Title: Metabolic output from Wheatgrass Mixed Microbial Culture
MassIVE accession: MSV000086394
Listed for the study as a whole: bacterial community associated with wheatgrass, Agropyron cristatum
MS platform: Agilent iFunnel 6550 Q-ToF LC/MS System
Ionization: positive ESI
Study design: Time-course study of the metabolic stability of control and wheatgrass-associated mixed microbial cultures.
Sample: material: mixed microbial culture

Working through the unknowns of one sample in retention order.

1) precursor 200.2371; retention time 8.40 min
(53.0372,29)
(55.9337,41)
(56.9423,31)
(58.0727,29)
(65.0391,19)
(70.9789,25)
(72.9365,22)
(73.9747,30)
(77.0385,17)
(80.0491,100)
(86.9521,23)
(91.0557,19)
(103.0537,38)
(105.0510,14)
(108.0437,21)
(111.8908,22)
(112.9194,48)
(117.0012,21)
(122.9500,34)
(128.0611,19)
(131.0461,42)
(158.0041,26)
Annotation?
Ion formula probably C13H30N+. Some main peaks are unassigned, so the spectrum may be mixed.

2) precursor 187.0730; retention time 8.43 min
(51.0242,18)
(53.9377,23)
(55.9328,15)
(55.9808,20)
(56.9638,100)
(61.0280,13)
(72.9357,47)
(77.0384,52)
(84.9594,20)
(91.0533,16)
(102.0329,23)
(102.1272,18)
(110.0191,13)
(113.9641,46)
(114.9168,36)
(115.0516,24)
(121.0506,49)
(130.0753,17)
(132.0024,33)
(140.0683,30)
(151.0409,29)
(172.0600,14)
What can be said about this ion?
Ion formula probably C10H12NaO2+. This scan alone may not settle the call. Some main peaks are unassigned, so the spectrum may be mixed.

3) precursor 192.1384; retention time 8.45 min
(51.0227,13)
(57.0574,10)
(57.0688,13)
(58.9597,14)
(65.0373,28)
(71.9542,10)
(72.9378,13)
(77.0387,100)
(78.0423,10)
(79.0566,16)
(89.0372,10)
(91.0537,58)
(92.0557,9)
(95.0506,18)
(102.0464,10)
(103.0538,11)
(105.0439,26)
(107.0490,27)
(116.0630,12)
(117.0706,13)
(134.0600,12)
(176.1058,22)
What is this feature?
Likely formula C12H17NO ([M+H]+, ion C12H18NO+). This scan alone may not settle the call.
Annotated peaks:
  51.0227 = C4H3+
  77.0387 = C6H5+
  91.0537 = C7H7+
  103.0538 = C8H7+
  107.0490 = C7H7O+
  117.0706 = C9H9+
  134.0600 = C8H8NO+
  176.1058 = C11H14NO+

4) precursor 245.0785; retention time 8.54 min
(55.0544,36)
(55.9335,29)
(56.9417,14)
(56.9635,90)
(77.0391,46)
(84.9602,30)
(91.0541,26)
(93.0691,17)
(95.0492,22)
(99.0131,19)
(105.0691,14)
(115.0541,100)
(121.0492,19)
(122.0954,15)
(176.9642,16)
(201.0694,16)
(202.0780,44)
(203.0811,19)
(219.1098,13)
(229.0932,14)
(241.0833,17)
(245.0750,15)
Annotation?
Ion formula probably C12H14NaO4+. Some main peaks are unassigned, so the spectrum may be mixed.

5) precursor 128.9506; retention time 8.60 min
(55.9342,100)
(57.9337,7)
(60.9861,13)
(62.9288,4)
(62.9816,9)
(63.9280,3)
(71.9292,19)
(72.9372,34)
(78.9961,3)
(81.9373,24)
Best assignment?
Reads as inorganic or metal-containing ion.

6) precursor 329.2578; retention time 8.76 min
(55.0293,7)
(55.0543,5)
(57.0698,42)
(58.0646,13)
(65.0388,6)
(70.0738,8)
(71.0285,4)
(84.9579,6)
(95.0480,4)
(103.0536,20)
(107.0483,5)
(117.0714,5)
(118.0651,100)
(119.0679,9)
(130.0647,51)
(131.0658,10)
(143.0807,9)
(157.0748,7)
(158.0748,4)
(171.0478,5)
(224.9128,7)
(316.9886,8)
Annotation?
Ion formula probably C21H33N2O+.
Annotated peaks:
  55.0293 = C2H3N2+
  55.0543 = C4H7+
  57.0698 = C4H9+
  58.0646 = C3H8N+
  65.0388 = C5H5+
  103.0536 = C8H7+
  107.0483 = C7H7O+
  118.0651 = C8H8N+
  130.0647 = C9H8N+
  157.0748 = C10H9N2+

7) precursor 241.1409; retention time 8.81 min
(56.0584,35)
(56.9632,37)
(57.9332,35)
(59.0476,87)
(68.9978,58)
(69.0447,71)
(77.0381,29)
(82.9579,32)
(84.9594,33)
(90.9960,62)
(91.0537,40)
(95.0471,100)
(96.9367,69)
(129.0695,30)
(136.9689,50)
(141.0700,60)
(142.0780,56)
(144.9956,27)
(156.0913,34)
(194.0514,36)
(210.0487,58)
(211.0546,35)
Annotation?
Fragments with one fitting formula: 77.0381 C6H5+, 69.0447 C3H5N2+.

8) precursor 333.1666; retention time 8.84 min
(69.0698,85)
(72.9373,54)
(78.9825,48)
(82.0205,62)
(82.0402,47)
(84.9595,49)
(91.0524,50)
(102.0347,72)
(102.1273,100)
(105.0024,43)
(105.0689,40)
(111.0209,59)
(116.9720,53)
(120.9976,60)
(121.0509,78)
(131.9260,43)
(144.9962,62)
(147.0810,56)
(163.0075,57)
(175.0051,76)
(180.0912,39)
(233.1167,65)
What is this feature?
Ion formula probably C15H21N6O3+. This scan alone may not settle the call. Some main peaks are unassigned, so the spectrum may be mixed.

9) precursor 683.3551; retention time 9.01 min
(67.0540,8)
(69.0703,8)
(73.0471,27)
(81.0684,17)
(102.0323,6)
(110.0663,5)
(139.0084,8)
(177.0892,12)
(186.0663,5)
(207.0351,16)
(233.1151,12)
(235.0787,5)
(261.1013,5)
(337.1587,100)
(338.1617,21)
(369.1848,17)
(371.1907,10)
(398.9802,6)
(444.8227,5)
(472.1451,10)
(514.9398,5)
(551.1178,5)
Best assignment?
Fragments with one fitting formula: 69.0703 C5H9+, 67.0540 C5H7+.

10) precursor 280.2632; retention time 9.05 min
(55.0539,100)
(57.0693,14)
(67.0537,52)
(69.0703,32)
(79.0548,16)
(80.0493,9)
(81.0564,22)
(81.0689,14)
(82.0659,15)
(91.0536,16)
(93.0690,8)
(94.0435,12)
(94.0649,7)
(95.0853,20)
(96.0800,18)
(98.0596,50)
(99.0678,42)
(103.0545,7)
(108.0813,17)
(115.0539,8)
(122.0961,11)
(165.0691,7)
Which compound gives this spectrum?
Likely formula C18H33NO ([M+H]+, ion C18H34NO+).
Annotated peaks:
  55.0539 = C4H7+
  57.0693 = C4H9+
  67.0537 = C5H7+
  69.0703 = C5H9+
  79.0548 = C6H7+
  80.0493 = C5H6N+
  81.0689 = C6H9+
  82.0659 = C5H8N+
  91.0536 = C7H7+
  93.0690 = C7H9+
  94.0649 = C6H8N+
  95.0853 = C7H11+
  96.0800 = C6H10N+
  98.0596 = C5H8NO+
  103.0545 = C8H7+
  108.0813 = C7H10N+
  122.0961 = C8H12N+

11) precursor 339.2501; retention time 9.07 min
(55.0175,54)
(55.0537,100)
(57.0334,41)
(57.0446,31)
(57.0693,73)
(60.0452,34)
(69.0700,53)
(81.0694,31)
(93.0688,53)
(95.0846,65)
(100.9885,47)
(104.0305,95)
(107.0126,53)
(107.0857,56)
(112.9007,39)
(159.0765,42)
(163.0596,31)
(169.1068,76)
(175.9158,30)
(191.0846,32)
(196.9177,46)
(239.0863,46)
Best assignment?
Fragments with one fitting formula: 107.0857 C8H11+, 95.0846 C7H11+, 81.0694 C6H9+, 69.0700 C5H9+, 57.0693 C4H9+, 57.0446 C2H5N2+, 57.0334 C3H5O+, 55.0537 C4H7+, 55.0175 C3H3O+.

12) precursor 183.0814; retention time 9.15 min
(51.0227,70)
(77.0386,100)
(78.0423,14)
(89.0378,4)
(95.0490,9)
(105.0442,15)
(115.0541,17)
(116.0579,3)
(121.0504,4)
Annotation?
Likely formula C13H10O ([M+H]+, ion C13H11O+).
Chance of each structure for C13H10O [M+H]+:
  Benzophenone, O=C(c1ccccc1)c1ccccc1 22%
  not listed 78%
Annotated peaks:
  51.0227 = C4H3+
  77.0386 = C6H5+
  89.0378 = C7H5+
  95.0490 = C6H7O+
  115.0541 = C9H7+

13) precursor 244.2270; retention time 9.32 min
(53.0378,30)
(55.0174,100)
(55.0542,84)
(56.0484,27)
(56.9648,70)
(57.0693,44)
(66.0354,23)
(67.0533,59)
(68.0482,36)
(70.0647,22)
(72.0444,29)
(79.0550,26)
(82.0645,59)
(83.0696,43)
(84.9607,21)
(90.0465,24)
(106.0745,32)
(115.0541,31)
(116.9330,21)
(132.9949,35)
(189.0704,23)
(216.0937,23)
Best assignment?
Composition C14H30NO2+; not identified further.

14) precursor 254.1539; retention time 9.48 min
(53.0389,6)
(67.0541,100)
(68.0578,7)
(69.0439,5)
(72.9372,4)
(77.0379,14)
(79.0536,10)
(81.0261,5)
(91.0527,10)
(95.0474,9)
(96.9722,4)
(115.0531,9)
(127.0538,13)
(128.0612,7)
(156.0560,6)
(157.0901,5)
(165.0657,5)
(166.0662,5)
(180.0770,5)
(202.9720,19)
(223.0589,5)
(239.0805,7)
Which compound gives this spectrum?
Ion formula probably C17H20NO+.
Annotated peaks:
  53.0389 = C4H5+
  67.0541 = C5H7+
  77.0379 = C6H5+
  79.0536 = C6H7+
  115.0531 = C9H7+
  127.0538 = C10H7+

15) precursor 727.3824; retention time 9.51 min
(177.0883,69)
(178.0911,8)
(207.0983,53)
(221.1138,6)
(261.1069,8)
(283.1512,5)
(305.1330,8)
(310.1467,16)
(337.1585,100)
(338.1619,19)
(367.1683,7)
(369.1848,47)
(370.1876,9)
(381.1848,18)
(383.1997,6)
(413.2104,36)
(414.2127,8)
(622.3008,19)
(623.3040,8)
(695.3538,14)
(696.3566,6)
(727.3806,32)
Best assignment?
Ion formula probably C27H52N12NaO10+.
Chance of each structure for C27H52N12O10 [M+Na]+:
  COCN(COC)c1nc(N(COC)COC)nc(N(COC)CN(COC)c2nc(N(COC)COC)nc(N(COC)COC)n2)n1 46%
  not listed 54%
Annotated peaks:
  622.3008 = C23H41N11NaO8+
  695.3538 = C26H48N12NaO9+
  727.3806 = C27H52N12NaO10+ (precursor)

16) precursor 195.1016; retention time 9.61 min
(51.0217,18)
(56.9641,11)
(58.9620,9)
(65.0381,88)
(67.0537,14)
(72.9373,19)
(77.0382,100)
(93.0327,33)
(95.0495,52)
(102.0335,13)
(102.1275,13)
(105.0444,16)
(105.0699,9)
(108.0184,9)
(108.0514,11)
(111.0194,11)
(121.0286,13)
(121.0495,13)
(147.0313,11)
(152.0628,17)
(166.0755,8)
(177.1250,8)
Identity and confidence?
Likely formula C11H14O3 ([M+H]+, ion C11H15O3+). This scan alone may not settle the call.
Chance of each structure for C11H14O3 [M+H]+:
  Ethyl 4-ethoxybenzoate, CCOC(=O)c1ccc(OCC)cc1 13%
  Anisyl propionate, CCC(=O)OCc1ccc(OC)cc1 8%
  not listed 79%
Annotated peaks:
  65.0381 = C5H5+
  67.0537 = C5H7+
  77.0382 = C6H5+
  93.0327 = C6H5O+
  95.0495 = C6H7O+
  105.0699 = C8H9+
  121.0286 = C7H5O2+

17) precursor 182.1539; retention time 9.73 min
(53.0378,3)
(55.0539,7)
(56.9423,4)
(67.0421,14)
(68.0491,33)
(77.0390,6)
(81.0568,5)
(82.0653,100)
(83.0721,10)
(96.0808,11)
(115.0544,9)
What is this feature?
Likely formula C11H19NO ([M+H]+, ion C11H20NO+).
Annotated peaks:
  55.0539 = C4H7+
  68.0491 = C4H6N+
  77.0390 = C6H5+
  82.0653 = C5H8N+
  96.0808 = C6H10N+

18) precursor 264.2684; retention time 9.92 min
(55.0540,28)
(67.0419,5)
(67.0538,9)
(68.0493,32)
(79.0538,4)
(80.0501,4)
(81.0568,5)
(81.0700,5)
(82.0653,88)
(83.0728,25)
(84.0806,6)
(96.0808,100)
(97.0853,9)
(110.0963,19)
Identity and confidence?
Likely formula C18H33N ([M+H]+, ion C18H34N+).
Annotated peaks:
  55.0540 = C4H7+
  67.0538 = C5H7+
  68.0493 = C4H6N+
  80.0501 = C5H6N+
  81.0700 = C6H9+
  82.0653 = C5H8N+
  84.0806 = C5H10N+
  96.0808 = C6H10N+
  110.0963 = C7H12N+

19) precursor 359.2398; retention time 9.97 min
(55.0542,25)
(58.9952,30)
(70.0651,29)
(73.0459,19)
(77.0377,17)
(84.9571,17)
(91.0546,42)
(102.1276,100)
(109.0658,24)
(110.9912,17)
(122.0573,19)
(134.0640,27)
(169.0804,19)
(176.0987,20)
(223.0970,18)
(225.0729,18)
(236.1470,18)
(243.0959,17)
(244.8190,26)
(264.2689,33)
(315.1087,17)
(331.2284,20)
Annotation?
Fragments with one fitting formula: 102.1276 C6H16N+, 91.0546 C7H7+, 77.0377 C6H5+, 70.0651 C4H8N+, 55.0542 C4H7+.

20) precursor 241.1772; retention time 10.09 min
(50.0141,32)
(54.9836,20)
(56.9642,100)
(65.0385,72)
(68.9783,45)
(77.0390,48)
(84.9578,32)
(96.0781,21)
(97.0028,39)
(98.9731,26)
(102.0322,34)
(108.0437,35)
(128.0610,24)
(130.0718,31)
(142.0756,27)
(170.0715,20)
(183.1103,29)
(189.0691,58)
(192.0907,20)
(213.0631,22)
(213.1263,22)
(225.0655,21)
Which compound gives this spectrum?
Ion formula probably C12H26NaO3+. Some main peaks are unassigned, so the spectrum may be mixed.

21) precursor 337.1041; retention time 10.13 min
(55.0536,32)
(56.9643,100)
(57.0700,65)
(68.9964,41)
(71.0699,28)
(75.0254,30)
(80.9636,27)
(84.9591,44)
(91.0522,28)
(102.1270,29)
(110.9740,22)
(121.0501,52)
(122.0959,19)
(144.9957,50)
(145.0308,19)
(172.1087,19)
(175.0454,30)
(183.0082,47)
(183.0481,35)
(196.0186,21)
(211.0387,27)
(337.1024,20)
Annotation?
Ion formula probably C18H18NaO5+. Some main peaks are unassigned, so the spectrum may be mixed.

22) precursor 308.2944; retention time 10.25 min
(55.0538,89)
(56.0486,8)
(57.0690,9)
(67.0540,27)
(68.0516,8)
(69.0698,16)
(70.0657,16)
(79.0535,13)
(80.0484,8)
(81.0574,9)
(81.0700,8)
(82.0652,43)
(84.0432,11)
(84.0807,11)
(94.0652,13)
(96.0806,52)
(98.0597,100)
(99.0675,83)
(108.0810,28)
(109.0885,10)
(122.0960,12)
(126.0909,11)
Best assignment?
Likely formula C20H37NO ([M+H]+, ion C20H38NO+).
Annotated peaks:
  55.0538 = C4H7+
  56.0486 = C3H6N+
  57.0690 = C4H9+
  67.0540 = C5H7+
  69.0698 = C5H9+
  70.0657 = C4H8N+
  79.0535 = C6H7+
  80.0484 = C5H6N+
  81.0700 = C6H9+
  82.0652 = C5H8N+
  84.0807 = C5H10N+
  94.0652 = C6H8N+
  96.0806 = C6H10N+
  98.0597 = C5H8NO+
  108.0810 = C7H10N+
  122.0960 = C8H12N+
  126.0909 = C7H12NO+
